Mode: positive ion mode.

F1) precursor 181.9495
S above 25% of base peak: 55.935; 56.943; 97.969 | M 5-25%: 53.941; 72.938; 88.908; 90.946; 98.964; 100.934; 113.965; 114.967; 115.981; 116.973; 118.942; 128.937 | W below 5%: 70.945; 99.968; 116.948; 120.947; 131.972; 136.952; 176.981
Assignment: Reads as inorganic or metal-containing ion. (p = 0.80). RT 1.5 min.

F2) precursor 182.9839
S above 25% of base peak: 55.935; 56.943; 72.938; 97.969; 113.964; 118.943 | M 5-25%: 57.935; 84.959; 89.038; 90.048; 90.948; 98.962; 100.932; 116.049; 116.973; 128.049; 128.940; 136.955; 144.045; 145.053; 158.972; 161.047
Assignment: Reads as inorganic or metal-containing ion. (p = 0.80). RT 2.3 min.

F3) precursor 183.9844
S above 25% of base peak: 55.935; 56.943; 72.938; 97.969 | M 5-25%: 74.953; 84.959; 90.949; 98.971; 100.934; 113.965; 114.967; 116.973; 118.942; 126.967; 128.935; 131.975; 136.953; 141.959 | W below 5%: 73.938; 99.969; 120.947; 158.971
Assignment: Reads as inorganic or metal-containing ion. (p = 0.80). RT 2.0 min.

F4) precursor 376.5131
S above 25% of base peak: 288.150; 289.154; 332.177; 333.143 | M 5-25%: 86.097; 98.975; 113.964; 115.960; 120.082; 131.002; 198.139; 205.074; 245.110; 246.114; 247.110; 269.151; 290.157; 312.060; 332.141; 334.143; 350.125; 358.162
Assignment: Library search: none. No formula scored well. Small ions: 120.082 C8H10N+, 86.097 C5H12N+. RT 3.4 min.

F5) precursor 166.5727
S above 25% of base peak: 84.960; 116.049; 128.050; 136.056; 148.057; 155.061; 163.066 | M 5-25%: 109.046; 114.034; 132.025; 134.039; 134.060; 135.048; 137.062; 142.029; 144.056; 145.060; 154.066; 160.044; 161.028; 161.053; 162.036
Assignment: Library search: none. No formula scored well. RT 3.4 min.

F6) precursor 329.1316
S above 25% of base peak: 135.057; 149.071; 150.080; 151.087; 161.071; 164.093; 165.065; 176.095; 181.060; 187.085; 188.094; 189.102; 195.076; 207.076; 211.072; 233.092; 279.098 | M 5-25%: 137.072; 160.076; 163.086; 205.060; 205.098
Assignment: Likely formula C14H20N2O7 ([M+H]+, ion C14H21N2O7+). (p = 0.87). RT 3.0 min.
Peak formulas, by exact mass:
  135.057 = C7H7N2O+
  137.072 = C7H9N2O+
  149.071 = C8H9N2O+
  150.080 = C8H10N2O+•
  151.087 = C8H11N2O+
  160.076 = C10H10NO+
  161.071 = C9H9N2O+
  164.093 = C6H14NO4+
  165.065 = C8H9N2O2+
  176.095 = C10H12N2O+•
  181.060 = C8H9N2O3+
  188.094 = C11H12N2O+•
  189.102 = C11H13N2O+
  195.076 = C9H11N2O3+
  205.098 = C11H13N2O2+
  207.076 = C10H11N2O3+
  211.072 = C9H11N2O4+
  233.092 = C12H13N2O3+ (C2H8O4 lost)
  279.098 = C13H15N2O5+ (CH6O2 lost)
Structure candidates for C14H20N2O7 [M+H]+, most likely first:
  COC1=C(NC(C(=O)O)C(C)O)CC(CO)=CC1=NCC(=O)O 0.39
  other 0.61

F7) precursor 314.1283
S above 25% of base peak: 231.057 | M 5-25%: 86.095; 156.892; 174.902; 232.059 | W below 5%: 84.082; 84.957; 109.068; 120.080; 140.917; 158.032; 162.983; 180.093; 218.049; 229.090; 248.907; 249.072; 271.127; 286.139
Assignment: Ion formula C17H17FN3O2+; adduct and structure open. This ion alone may not settle the call. (p = 0.94). RT 3.4 min.
Peak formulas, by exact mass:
  84.082 = C5H10N+
  231.057 = C12H8FN2O2+ (C5H9N lost)

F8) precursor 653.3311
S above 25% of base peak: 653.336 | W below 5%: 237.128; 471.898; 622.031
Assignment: Tentative composition C28H54NaO15+. This ion alone may not settle the call. RT 3.6 min.

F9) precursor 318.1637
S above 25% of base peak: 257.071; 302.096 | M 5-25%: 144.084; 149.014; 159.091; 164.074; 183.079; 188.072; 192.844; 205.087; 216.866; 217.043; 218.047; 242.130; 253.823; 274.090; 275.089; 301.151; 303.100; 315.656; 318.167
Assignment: Tentative composition C13H24N3O6+. The call may need more than this one scan. Some main peaks are unassigned, so the spectrum may be mixed. RT 3.6 min.

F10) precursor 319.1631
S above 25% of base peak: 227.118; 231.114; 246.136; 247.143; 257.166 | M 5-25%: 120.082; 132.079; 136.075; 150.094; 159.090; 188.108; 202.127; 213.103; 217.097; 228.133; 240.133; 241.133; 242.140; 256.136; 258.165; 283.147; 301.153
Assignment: Tentative composition C17H23N2O4+. (p = 0.71). RT 3.7 min.
Peak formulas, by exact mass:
  120.082 = C8H10N+
  188.108 = C12H14NO+
  213.103 = C13H13N2O+
  217.097 = C12H13N2O2+
  227.118 = C14H15N2O+ (C3H8O3 lost)
  231.114 = C13H15N2O2+ (C4H8O2 lost)
  241.133 = C15H17N2O+ (C2H6O3 lost)
  242.140 = C12H20NO4+ (C5H3N lost)
  246.136 = C14H18N2O2+•
  247.143 = C14H19N2O2+ (C3H4O2 lost)
  257.166 = C16H21N2O+ (CH2O3 lost)

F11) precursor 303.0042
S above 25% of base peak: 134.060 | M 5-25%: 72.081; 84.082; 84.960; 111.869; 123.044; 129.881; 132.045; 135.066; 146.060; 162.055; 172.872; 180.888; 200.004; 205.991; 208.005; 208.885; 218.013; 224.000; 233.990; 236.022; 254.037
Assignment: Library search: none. No formula scored well. Small ions: 84.082 C5H10N+, 72.081 C4H10N+. RT 2.4 min.

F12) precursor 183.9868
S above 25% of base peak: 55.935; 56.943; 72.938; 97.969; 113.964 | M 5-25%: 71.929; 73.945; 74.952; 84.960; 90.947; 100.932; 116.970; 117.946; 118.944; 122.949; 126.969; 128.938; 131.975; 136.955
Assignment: Reads as inorganic or metal-containing ion. (p = 0.80). RT 1.7 min.

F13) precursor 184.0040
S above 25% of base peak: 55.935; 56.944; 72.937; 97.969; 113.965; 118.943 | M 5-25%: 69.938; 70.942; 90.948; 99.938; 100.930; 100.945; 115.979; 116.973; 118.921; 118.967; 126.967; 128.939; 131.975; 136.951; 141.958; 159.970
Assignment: Reads as inorganic or metal-containing ion. (p = 0.80). RT 2.1 min.

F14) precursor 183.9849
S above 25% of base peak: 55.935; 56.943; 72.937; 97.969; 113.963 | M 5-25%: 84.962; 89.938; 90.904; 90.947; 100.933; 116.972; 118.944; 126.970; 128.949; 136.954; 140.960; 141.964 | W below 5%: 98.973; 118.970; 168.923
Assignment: Reads as inorganic or metal-containing ion. (p = 0.80). RT 1.4 min.

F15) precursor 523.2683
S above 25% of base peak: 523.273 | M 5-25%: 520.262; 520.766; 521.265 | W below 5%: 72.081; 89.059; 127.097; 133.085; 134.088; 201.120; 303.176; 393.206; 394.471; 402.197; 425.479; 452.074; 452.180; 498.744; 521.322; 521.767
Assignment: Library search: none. No formula scored well. Small ions: 127.097 C5H11N4+, 89.059 C4H9O2+, 72.081 C4H10N+. RT 3.8 min.

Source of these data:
Sample origin: Homo sapiens
Mass spectrometer: maXis
Sample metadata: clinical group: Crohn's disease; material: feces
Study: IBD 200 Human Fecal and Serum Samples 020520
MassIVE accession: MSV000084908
